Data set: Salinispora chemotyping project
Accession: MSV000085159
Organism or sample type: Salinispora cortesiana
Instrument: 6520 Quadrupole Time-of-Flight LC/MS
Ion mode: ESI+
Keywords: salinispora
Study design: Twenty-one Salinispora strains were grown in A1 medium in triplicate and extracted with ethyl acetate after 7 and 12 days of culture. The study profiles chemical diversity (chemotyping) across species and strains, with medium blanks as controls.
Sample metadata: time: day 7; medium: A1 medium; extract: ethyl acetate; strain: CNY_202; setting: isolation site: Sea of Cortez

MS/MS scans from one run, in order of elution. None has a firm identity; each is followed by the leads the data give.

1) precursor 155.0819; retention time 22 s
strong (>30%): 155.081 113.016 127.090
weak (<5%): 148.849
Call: C7H11N2O2+; most likely C7H10N2O2 as [M+H]+. No structure assigned.

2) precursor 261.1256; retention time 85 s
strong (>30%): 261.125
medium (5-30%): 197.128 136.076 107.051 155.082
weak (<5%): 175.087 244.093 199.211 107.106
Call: Best ion formula, uncertain: C14H17N2O3+.

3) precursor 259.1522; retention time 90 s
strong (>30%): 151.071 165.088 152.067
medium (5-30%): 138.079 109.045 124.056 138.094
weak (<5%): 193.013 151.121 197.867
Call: The ion is C9H19N6O3+. This scan alone may not settle the call.

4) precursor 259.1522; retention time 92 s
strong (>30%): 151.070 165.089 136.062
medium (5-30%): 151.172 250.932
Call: C9H19N6O3+; most likely C9H18N6O3 as [M+H]+. No structure assigned. This scan alone may not settle the call.
Peaks: 165.089 C6H9N6+ | 136.062 C5H6N5+
Candidates for C9H18N6O3 [M+H]+, with the chance of each: COCNc1nc(NCOC)nc(NCOC)n1, p=41% | COCNc1nc(N)nc(N(COC)COC)n1, p=22% | none of these, p=37%

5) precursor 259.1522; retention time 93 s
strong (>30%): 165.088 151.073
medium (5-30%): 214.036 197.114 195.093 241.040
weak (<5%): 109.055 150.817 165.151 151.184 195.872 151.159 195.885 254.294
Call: C9H19N6O3+; most likely C9H18N6O3 as [M+H]+. No structure assigned. This scan alone may not settle the call.
Peaks: 197.114 C7H13N6O+ | 165.088 C6H9N6+ | 151.073 C7H9N3O+•
Candidates for C9H18N6O3 [M+H]+, with the chance of each: COCNc1nc(NCOC)nc(NCOC)n1, p=41% | COCNc1nc(N)nc(N(COC)COC)n1, p=22% | none of these, p=37%

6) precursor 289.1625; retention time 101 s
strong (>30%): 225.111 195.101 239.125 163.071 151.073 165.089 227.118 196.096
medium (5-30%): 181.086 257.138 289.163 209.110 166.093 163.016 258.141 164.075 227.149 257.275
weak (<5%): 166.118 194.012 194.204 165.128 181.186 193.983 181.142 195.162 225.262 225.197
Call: C10H21N6O4+; most likely C10H20N6O4 as [M+H]+. No structure assigned. Likely class: Organooxygen compounds.
Peaks: 289.163 C10H21N6O4+ (precursor) | 239.125 C9H15N6O2+ | 196.096 C8H12N4O2+• | 195.101 C9H13N3O2+• | 166.118 C5H16N3O3+ | 165.089 C8H11N3O+• | 163.071 C5H11N2O4+
Candidates for C10H20N6O4 [M+H]+, with the chance of each: COCNc1nc(NCOC)nc(N(CO)COC)n1, p=33% | COCN(CO)c1nc(N)nc(N(COC)COC)n1, p=23% | none of these, p=44%

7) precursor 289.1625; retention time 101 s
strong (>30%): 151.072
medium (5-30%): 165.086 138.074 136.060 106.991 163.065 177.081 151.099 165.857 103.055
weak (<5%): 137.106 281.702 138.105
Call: C10H21N6O4+; most likely C10H20N6O4 as [M+H]+. No structure assigned. Likely class: Organooxygen compounds. This scan alone may not settle the call.
Peaks: 165.086 C5H13N2O4+ | 136.060 C4H10NO4+
Candidates for C10H20N6O4 [M+H]+, with the chance of each: COCNc1nc(NCOC)nc(N(CO)COC)n1, p=24% | COCN(CO)c1nc(N)nc(N(COC)COC)n1, p=16% | none of these, p=60%

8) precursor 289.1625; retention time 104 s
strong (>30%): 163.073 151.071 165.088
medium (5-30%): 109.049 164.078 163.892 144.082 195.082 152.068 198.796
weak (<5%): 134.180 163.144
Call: C10H21N6O4+; most likely C10H20N6O4 as [M+H]+. No structure assigned. Likely class: Organooxygen compounds. This scan alone may not settle the call.
Peaks: 165.088 C5H13N2O4+ | 163.073 C8H9N3O+• | 151.071 C4H11N2O4+ | 109.049 C3H9O4+
Candidates for C10H20N6O4 [M+H]+, with the chance of each: COCNc1nc(NCOC)nc(N(CO)COC)n1, p=24% | COCN(CO)c1nc(N)nc(N(COC)COC)n1, p=16% | none of these, p=60%

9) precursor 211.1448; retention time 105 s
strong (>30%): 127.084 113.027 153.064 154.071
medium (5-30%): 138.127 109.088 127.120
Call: Best ion formula, uncertain: C11H19N2O2+. Some main peaks are unassigned, so the spectrum may be mixed.

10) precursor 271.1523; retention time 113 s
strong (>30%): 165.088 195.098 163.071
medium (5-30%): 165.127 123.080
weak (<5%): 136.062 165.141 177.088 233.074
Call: Best ion formula, uncertain: C10H19N6O3+. This ion alone may not settle the call.
Peaks: 195.098 C7H11N6O+ | 165.088 C6H9N6+ | 136.062 C5H6N5+

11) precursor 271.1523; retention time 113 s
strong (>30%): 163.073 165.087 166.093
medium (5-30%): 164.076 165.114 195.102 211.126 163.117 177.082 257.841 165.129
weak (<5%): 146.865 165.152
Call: No formula scored well. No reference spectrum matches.

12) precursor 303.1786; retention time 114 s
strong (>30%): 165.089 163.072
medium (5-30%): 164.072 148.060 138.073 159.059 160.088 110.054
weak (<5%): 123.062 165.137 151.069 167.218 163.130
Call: Best ion formula, uncertain: C11H23N6O4+. This scan alone may not settle the call.
Peaks: 148.060 C5H10NO4+

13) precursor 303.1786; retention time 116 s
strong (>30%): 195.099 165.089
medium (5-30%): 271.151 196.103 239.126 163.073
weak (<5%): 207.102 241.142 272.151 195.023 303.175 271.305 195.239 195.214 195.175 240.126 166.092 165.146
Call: Best ion formula, uncertain: C11H23N6O4+. Likely class: Triazines.
Peaks: 303.175 C11H23N6O4+ (precursor) | 271.151 C10H19N6O3+ | 239.126 C9H15N6O2+ | 195.099 C9H13N3O2+• | 165.089 C6H9N6+ | 163.073 C6H7N6+

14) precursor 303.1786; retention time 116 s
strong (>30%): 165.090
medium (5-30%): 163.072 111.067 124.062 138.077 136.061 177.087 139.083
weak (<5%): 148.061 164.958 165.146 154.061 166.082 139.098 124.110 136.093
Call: Best ion formula, uncertain: C11H23N6O4+. This scan alone may not settle the call.
Peaks: 177.087 C6H13N2O4+ | 138.077 C5H8N5+ | 111.067 C4H7N4+

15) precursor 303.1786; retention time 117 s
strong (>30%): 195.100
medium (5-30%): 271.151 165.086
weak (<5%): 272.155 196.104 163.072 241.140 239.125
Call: Best ion formula, uncertain: C11H23N6O4+. Likely class: Triazines.
Peaks: 271.151 C10H19N6O3+ | 195.100 C9H13N3O2+• | 165.086 C5H13N2O4+

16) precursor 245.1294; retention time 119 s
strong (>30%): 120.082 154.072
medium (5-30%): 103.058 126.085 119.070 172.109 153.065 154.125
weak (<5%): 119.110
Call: [M+H]+ of C14H16N2O2; a weak lead is cyclo(L-Phe-D-Pro), O=C1NC(Cc2ccccc2)C(=O)N2CCCC12 or something close to it. Some main peaks are unassigned, so the spectrum may be mixed.

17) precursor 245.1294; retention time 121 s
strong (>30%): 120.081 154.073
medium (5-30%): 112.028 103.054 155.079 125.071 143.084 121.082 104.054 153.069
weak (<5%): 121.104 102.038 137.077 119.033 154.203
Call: [M+H]+ of C14H16N2O2; probably cyclo(L-Phe-D-Pro), O=C1NC(Cc2ccccc2)C(=O)N2CCCC12 or a near isomer.
Peaks: 154.073 C7H10N2O2+• | 153.069 C12H9+ | 143.084 C11H11+ | 125.071 C6H9N2O+ | 120.081 C8H10N+ | 103.054 C8H7+
Candidates for C14H16N2O2 [M+H]+, with the chance of each: cyclo(L-Phe-D-Pro), O=C1NC(Cc2ccccc2)C(=O)N2CCCC12, p=84% | none of these, p=16%

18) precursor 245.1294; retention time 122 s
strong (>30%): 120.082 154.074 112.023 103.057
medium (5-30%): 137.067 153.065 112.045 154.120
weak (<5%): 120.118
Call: The ion is C14H17N2O2+. This scan alone may not settle the call.

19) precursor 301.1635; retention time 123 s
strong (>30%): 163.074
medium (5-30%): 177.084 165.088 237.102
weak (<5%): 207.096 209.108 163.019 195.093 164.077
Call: C11H21N6O4+; most likely C11H20N6O4 as [M+H]+. No structure assigned. This scan alone may not settle the call.
Peaks: 163.074 C8H9N3O+•
Candidates, with the chance of each: COCNc1nc(N(CO)COC)nc(N(CO)COC)n1 as [M+H-H2O]+, p=15% | COCNc1nc(NC(C)=O)nc(N(COC)COC)n1 as [M+H]+, p=6% | COCN(CO)c1nc(NCO)nc(N(COC)COC)n1 as [M+H-H2O]+, p=5% | COCNc1nc(N(C)COC)nc(N(C=O)COC)n1 as [M+H]+, p=3% | none of these, p=71%
